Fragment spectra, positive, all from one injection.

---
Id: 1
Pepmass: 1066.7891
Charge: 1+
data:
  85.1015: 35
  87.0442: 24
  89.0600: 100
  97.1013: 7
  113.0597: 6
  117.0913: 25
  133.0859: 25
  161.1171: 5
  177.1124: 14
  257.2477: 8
Ion formula probably C53H112NO19+. RT = 7.4 min.
Peak formulas, by exact mass: 85.1015 = C6H13+; 87.0442 = C4H7O2+; 89.0600 = C4H9O2+; 97.1013 = C7H13+; 113.0597 = C6H9O2+; 117.0913 = C6H13O2+; 133.0859 = C6H13O3+; 161.1171 = C8H17O3+; 177.1124 = C8H17O4+; 257.2477 = C16H33O2+

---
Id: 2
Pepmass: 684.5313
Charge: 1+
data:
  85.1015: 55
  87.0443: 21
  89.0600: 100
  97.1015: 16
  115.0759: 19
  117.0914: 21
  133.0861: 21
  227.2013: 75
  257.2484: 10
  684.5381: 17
Low-mass fragments fit 133.0861 C6H13O3+, 117.0914 C6H13O2+, 115.0759 C6H11O2+, 97.1015 C7H13+, 89.0600 C4H9O2+, 87.0443 C4H7O2+, 85.1015 C6H13+. RT = 7.4 min

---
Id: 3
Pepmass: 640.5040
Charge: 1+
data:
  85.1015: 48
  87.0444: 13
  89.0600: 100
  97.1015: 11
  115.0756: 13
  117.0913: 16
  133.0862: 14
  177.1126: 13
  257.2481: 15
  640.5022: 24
Likely formula C33H66O10 ([M+NH4]+, ion C33H70NO10+). This scan alone may not settle the call. RT = 7.4 min.
Ranked candidates for C33H66O10 [M+NH4]+: C=CCOCCOCCOCCOCCOCCOCCOCCOCCOCCOCCCCCCCCCCCC, p=0.43; CCCCCCCCCCCCOCCOCCOCCOCCOCCOCCOCCOCCC(=O)OC(C)(C)C, p=0.03; CCCCCCCCCCCCOCCOCCOCCOCCOCCOCCOCCOCCOC1CCCCO1, p=0.03; other, p=0.51
Peak formulas, by exact mass: 85.1015 = C6H13+; 87.0444 = C4H7O2+; 89.0600 = C4H9O2+; 97.1015 = C7H13+; 115.0756 = C6H11O2+; 117.0913 = C6H13O2+; 133.0862 = C6H13O3+; 177.1126 = C8H17O4+; 257.2481 = C16H33O2+; 640.5022 = C33H70NO10+ (precursor)

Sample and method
Source given for the study: Homo sapiens
Acquired on: Q Exactive
Preparation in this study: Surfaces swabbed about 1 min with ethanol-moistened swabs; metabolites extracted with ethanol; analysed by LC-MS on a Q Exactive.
Material: surface swab
Extract: ethanol
Setting: house
Title: Homechem LCMS data
MassIVE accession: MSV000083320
